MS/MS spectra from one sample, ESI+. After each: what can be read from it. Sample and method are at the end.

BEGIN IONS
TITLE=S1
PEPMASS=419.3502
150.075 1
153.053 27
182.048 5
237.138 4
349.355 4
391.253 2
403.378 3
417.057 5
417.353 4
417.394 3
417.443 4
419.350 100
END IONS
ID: Best ion formula, uncertain: C27H47O3+. A better scan would help confirm this. RT = 543 s

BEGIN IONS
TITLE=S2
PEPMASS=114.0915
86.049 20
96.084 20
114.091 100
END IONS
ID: Ion formula C6H12NO+; adduct and structure open. A better scan would help confirm this. RT = 559 s

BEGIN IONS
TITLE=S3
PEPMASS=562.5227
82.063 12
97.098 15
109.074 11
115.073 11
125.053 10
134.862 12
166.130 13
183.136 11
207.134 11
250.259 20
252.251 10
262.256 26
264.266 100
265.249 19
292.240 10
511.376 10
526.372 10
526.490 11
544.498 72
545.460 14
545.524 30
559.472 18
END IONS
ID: Best ion formula, uncertain: C36H68NO3+. A better scan would help confirm this. Much of the strong signal is not assigned to this ion. RT = 567 s

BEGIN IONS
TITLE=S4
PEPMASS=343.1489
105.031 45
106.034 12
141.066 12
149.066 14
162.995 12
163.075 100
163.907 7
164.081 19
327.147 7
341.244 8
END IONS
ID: Ion formula C20H23O5+; adduct and structure open. A better scan would help confirm this. Much of the strong signal is not assigned to this ion. RT = 585 s

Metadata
Species: Homo sapiens
Mass spectrometer: maXis
This injection: extract: 80% methanol; method: reverse phase C18, positive ESI, maXis II; clinical group: deceased; treatment: decomposition of donor body outdoors; material: skin swab
Dataset: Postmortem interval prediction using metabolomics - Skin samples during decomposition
